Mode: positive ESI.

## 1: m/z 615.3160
202.084/100 C10H13NNaO2+,
615.317/54 precursor,
190.084/35 C9H13NNaO2+,
148.073/29 C7H11NNaO+,
366.156/29,
313.152/27,
325.152/24,
490.232/24,
365.148/16,
315.168/16,
491.239/15,
146.058/13 C7H9NNaO+,
189.076/12 C8H13O5+,
492.247/11 C26H35N3NaO5+,
463.272/10,
281.163/9,
327.168/8,
321.157/8,
307.142/7,
322.165/7 C17H24NO5+,
367.161/7,
279.147/7
Best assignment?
Tentatively Urobilinogen, CCC1=C(C)C(Cc2[nH]c(Cc3[nH]c(CC4NC(=O)C(C)=C4CC)c(C)c3CCC(=O)O)c(CCC(=O)O)c2C)NC1=O (C33H44N4O6, [M+Na]+). Class: Tetrapyrroles and derivatives. tR 3.8 min.
Ranked candidates for C33H44N4O6 [M+Na]+: Urobilinogen, CCC1=C(C)C(Cc2[nH]c(Cc3[nH]c(CC4NC(=O)C(C)=C4CC)c(C)c3CCC(=O)O)c(CCC(=O)O)c2C)NC1=O: 63%; CCC1=C(C)C(Cc2[nH]c(Cc3[nH]c(CC4NC(=O)C(CC)=C4C)c(C)c3CCC(=O)O)c(CCC(=O)O)c2C)NC1=O: 4%; something else: 33%

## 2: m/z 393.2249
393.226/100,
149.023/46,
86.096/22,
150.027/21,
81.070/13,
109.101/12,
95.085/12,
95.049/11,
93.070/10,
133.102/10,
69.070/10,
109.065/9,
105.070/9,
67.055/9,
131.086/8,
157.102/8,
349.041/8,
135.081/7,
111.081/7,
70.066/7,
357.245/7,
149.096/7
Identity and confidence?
Fragments with one fitting formula: 157.102 C12H13+, 149.096 C10H13O+, 135.081 C9H11O+, 133.102 C10H13+, 131.086 C10H11+, 111.081 C7H11O+, 109.101 C8H13+, 109.065 C7H9O+, 105.070 C8H9+, 95.085 C7H11+, 93.070 C7H9+, 86.096 C5H12N+, 81.070 C6H9+, 70.066 C4H8N+, 69.070 C5H9+, 67.055 C5H7+. tR 3.7 min.

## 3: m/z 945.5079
141.019/100 C6H5O4+,
421.347/63 C30H45O+,
439.358/54 C30H47O2+,
85.028/43 C4H5O2+,
201.164/33 C15H21+,
97.028/31 C5H5O2+,
95.086/30 C7H11+,
149.133/27 C11H17+,
109.101/25 C8H13+,
163.061/23 C6H11O5+,
203.180/23 C15H23+,
135.117/22 C10H15+,
189.165/22 C14H21+,
107.086/21 C8H11+,
145.050/20 C6H9O4+,
91.039/20 C3H7O3+,
215.180/20 C16H23+,
161.133/19 C12H17+,
457.367/18 C30H49O3+,
175.148/18 C13H19+,
121.102/17 C9H13+,
159.117/16 C12H15+
Best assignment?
Ion C47H77O19+, likely [M+H]+ of C47H76O19; structure open. tR 3.8 min.
Ranked candidates for C47H76O19 [M+H]+: Kudzusaponin SA2, CC1(C)CC2C3=CCC4C5(C)CCC(OC6OC(C(=O)O)C(O)C(O)C6OC6OC(CO)C(O)C(O)C6O)C(C)(CO)C5CCC4(C)C3(C)CCC2(C)C(OC2OCC(O)C(O)C2O)C1O: 15%; something else: 85%

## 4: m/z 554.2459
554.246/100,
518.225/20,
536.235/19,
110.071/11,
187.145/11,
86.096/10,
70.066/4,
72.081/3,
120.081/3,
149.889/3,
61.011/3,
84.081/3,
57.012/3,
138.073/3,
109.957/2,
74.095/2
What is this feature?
Formula candidates: C30H34F2N3O5+ (77% of fragment height). Mass differences fit H2O to 536.235, 2 H2O to 518.225. Fragments with one fitting formula: 120.081 C8H10N+, 110.071 C5H8N3+, 86.096 C5H12N+, 84.081 C5H10N+, 72.081 C4H10N+, 70.066 C4H8N+. tR 3.7 min.

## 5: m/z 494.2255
202.084/100 C10H13NNaO2+,
494.226/75 precursor,
184.074/18 C10H11NNaO+,
369.144/12,
147.066/10 C6H11O4+,
325.153/6 C17H22N2NaO3+,
86.097/5 C5H12N+,
104.107/4 C5H14NO+,
313.153/4 C16H22N2NaO3+,
84.081/4,
133.101/3,
122.028/3,
118.086/2
What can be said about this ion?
Tentative composition C25H33N3NaO6+. This ion alone may not settle the call. tR 3.8 min.

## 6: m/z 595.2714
554.246/100 C24H44NO9S2+ (C2H3N lost),
346.184/77,
345.181/54,
469.253/49,
126.022/32 C2H8NO3S+,
166.087/27 C9H12NO2+,
470.258/21,
462.267/16,
180.102/15 C10H14NO2+,
555.255/13,
468.252/9,
86.097/9 C5H12N+,
83.086/9 C6H11+,
335.236/9,
167.090/8,
347.189/8,
337.256/8 C21H37OS+,
70.066/8 C4H8N+,
471.270/7,
124.076/7 C7H10NO+,
208.064/7 C7H14NO4S+,
572.254/7
What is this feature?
Tentative composition C26H47N2O9S2+. This ion alone may not settle the call. tR 3.8 min.

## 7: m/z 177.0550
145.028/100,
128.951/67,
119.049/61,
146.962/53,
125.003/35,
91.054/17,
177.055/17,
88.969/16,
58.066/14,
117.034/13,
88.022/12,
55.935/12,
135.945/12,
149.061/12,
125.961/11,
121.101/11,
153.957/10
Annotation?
Tentative composition C10H9O3+. tR 3.8 min.

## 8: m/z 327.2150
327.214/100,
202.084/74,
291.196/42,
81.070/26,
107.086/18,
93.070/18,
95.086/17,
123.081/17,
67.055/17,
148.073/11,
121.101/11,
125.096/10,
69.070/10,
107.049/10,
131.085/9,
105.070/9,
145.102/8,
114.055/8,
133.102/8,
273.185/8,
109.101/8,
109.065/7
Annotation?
Mass differences fit 3 H2O to 273.185. Fragments with one fitting formula: 145.102 C11H13+, 133.102 C10H13+, 131.085 C10H11+, 125.096 C8H13O+, 123.081 C8H11O+, 121.101 C9H13+, 114.055 C5H8NO2+, 109.101 C8H13+, 107.086 C8H11+, 107.049 C7H7O+, 105.070 C8H9+, 95.086 C7H11+, 93.070 C7H9+, 81.070 C6H9+, 69.070 C5H9+, 67.055 C5H7+. tR 3.6 min.

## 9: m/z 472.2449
180.102/100 C10H14NO2+,
347.161/25 C18H23N2O5+,
303.170/22 C17H23N2O3+,
168.066/8 C8H10NO3+,
86.097/7 C5H12N+,
181.106/5,
124.076/5 C7H10NO+,
472.245/4 precursor,
177.055/3,
304.172/2,
348.164/2,
159.118/2,
72.081/1,
138.092/1,
107.086/1,
70.066/1
Which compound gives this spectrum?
Tentative composition C25H34N3O6+. This ion alone may not settle the call. tR 3.8 min.

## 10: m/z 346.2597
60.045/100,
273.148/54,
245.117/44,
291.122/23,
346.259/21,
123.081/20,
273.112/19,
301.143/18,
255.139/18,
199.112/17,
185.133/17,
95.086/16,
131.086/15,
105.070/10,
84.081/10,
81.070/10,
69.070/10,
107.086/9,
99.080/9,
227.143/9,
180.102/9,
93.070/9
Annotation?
Tentative composition C18H36NO5+. This scan alone may not settle the call. tR 3.8 min.

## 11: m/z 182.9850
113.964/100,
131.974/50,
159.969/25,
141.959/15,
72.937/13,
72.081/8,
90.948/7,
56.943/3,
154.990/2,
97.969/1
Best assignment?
Likely inorganic or metal-containing ion. tR 3.8 min.

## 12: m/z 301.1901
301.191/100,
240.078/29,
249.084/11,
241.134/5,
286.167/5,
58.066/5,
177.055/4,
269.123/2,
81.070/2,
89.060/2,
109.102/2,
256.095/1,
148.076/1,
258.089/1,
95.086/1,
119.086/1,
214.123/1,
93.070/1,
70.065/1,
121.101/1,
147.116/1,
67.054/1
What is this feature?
Fragments with one fitting formula: 109.102 C8H13+, 89.060 C4H9O2+, 81.070 C6H9+, 58.066 C3H8N+. tR 3.8 min.

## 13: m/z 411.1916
177.055/100 C10H9O3+ feruloyl acylium,
147.044/37 C9H7O2+ coumaroyl acylium,
235.144/25 C13H19N2O2+ from *NCCCCNC(=O)C=Cc1ccc(O)cc1,
145.029/24 C9H5O2+,
265.155/19 C14H21N2O3+,
218.118/6 C13H16NO2+ from *CCCCNC(=O)C=Cc1ccc(O)cc1,
178.058/5,
89.107/4 C4H13N2+,
72.081/3,
248.128/3,
411.191/2 precursor,
236.148/2,
148.048/2,
117.034/2,
266.158/2,
119.049/1,
261.123/1,
115.087/1,
146.032/1
What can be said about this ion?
Likely COc1cc(C=CC(=O)NCCCCNC(=O)C=Cc2ccc(O)cc2)ccc1O (C23H26N2O5, [M+H]+). Class: Cinnamic acids and derivatives. tR 3.7 min.
Ranked candidates for C23H26N2O5 [M+H]+: COc1cc(C=CC(=O)NCCCCNC(=O)C=Cc2ccc(O)cc2)ccc1O: 73%; Coumaroyl feruloylputrescine, COc1cc(C=CC(=O)N(CCCCN)C(=O)C=Cc2ccc(O)cc2)ccc1O: 4%; something else: 23%

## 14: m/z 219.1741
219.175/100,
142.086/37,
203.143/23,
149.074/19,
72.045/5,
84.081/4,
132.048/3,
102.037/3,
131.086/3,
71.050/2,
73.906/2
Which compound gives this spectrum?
Tentative composition C15H23O+. This scan alone may not settle the call. tR 3.6 min.

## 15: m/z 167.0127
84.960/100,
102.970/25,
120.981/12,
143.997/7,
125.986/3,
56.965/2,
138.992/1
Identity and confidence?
Likely calcium adduct ion: CaC5H7N2O2+. tR 3.7 min.

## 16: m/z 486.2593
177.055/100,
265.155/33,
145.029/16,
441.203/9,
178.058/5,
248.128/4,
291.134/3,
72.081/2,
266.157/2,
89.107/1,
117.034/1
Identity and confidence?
Formula candidates: C26H36N3O6+ (96% of fragment height). tR 3.7 min.

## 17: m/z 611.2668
478.261/100,
335.237/84,
126.022/65 C2H8NO3S+,
460.254/47,
208.065/35 C7H14NO4S+,
514.283/27 C26H44NO7S+ (H3NO3S lost),
317.227/26,
227.143/22 C16H19O+,
86.097/12 C5H12N+,
479.268/11 C23H43O8S+,
199.149/9 C15H19+,
496.274/9,
72.081/8 C4H10N+,
235.148/8,
291.204/7,
70.066/7 C4H8N+,
353.247/7,
336.239/7,
197.132/7 C15H17+,
559.177/6,
293.362/6,
107.002/6
Best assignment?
Ion C26H47N2O10S2+, likely [M+NH4]+ of C26H43NO10S2; structure open. tR 3.7 min.
Ranked candidates for C26H43NO10S2 [M+NH4]+: CC(CCC(=O)NCCS(=O)(=O)O)C1CCC2C3C(=O)CC4CC(OS(=O)(=O)O)CCC4(C)C3CC(O)C12C (in silico): 11%; CC(CCC(=O)NCCS(=O)(=O)O)C1CCC2C3C(O)CC4CC(=O)CCC4(C)C3CC(OS(=O)(=O)O)C12C (in silico): 3%; something else: 86%

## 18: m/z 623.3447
466.234/100 C26H32N3O5+,
299.139/80 C17H19N2O3+,
373.176/66 C20H25N2O5+,
591.318/29 C33H43N4O6+ (CH4O lost),
499.267/25,
467.239/24,
374.178/15,
86.097/12 C5H12N+,
300.142/10,
343.167/9 C19H23N2O4+,
498.261/9 C27H36N3O6+,
359.161/9 C19H23N2O5+,
592.322/7,
70.066/4,
180.102/3,
313.155/3,
500.273/3,
136.076/3,
358.152/3,
126.091/3,
166.087/2,
595.575/2
Which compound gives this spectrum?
Ion C34H47N4O7+, likely [M+H]+ of C34H46N4O7; structure open. Class: Tetrapyrroles and derivatives. tR 3.8 min.

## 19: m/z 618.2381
148.004/100,
395.256/32,
520.271/23 C26H43NNaO6S+ (H2O4S lost),
502.262/19,
484.250/18,
202.084/16 C10H13NNaO2+,
70.065/13 C4H8N+,
86.097/8 C5H12N+,
203.088/6,
190.085/5,
148.074/5 C7H11NNaO+,
315.164/4,
311.146/4,
72.081/4 C4H10N+,
326.157/4,
359.236/4,
313.155/4,
132.121/3
Annotation?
Tentatively 3-Sulfocholyltaurine, CC(CCC(=O)NCCS(=O)(=O)O)C1CCC2C3C(O)CC4CC(OS(=O)(=O)O)CCC4(C)C3CC(O)C12C or a related isomer (C26H45NO10S2, [M+Na]+). Class: Steroids and steroid derivatives. tR 3.8 min.
Ranked candidates for C26H45NO10S2 [M+Na]+: 3-Sulfocholyltaurine, CC(CCC(=O)NCCS(=O)(=O)O)C1CCC2C3C(O)CC4CC(OS(=O)(=O)O)CCC4(C)C3CC(O)C12C: 13%; CC(CCC(=O)NCCS(=O)(=O)O)C1CCC2C3C(OS(=O)(=O)O)CC4CC(O)CCC4(C)C3CC(O)C12C: 9%; CC(CCC(=O)NCCS(=O)(=O)O)C1CCC2C3C(OS(=O)(=O)O)C(O)C4CC(O)CCC4(C)C3CCC12C: 7%; something else: 71%

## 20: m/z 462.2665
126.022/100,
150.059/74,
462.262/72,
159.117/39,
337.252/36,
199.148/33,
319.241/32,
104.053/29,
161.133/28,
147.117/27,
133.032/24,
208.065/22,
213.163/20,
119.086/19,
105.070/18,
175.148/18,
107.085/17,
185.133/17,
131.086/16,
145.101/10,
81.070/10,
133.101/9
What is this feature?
Formula candidates: C26H40NO4S+ (100% of fragment height). Top candidate: [M+H]+ of C26H39NO4S. If C26H40NO4S+: fragment formulas: 337.252 C24H33O+, 319.241 C24H31+, 213.163 C16H21+, 208.065 C7H14NO4S+, 199.148 C15H19+, 185.133 C14H17+, 175.148 C13H19+, 161.133 C12H17+, 159.117 C12H15+, 150.059 C5H12NO2S+, 147.117 C11H15+, 145.101 C11H13+, 133.101 C10H13+, 133.032 C5H9O2S+, 131.086 C10H11+, 126.022 C2H8NO3S+, 119.086 C9H11+, 107.085 C8H11+, 105.070 C8H9+, 104.053 C4H10NS+, 81.070 C6H9+. tR 3.7 min.

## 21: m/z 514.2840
126.022/100 C2H8NO3S+,
335.237/67 C24H31O+,
353.248/41 C24H33O2+,
478.263/37 C26H40NO5S+ (2 H2O lost),
317.227/26 C24H29+,
460.251/22 C26H38NO4S+ (3 H2O lost),
307.241/20 C23H31+,
227.143/16 C16H19O+,
199.148/13 C15H19+,
496.273/12 C26H42NO6S+ (H2O lost),
235.148/12 C18H19+,
208.064/11 C7H14NO4S+,
243.140/10 C16H19O2+,
213.163/9 C16H21+,
145.102/9 C11H13+,
159.117/8 C12H15+,
197.133/8 C15H17+,
253.159/8 C18H21O+,
209.133/8 C16H17+,
147.117/7 C11H15+,
336.241/7,
211.149/7 C16H19+
Best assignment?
Tentatively 7-oxo-taurodeoxycholate, CC(CCC(=O)NCCS(=O)(=O)O)C1CCC2C3C(=O)CC4CC(O)CCC4(C)C3CC(O)C12C (C26H43NO7S, [M+H]+). Class: Steroids and steroid derivatives. tR 3.8 min.
Ranked candidates for C26H43NO7S [M+H]+: 7-oxo-taurodeoxycholate, CC(CCC(=O)NCCS(=O)(=O)O)C1CCC2C3C(=O)CC4CC(O)CCC4(C)C3CC(O)C12C: 53%; something else: 47%

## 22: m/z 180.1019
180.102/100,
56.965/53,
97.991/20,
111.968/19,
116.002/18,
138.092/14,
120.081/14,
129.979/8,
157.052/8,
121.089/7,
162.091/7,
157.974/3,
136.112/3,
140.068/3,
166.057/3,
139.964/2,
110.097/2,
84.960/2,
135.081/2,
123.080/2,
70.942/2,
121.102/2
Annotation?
Composition C10H14NO2+; not identified further. tR 3.7 min.
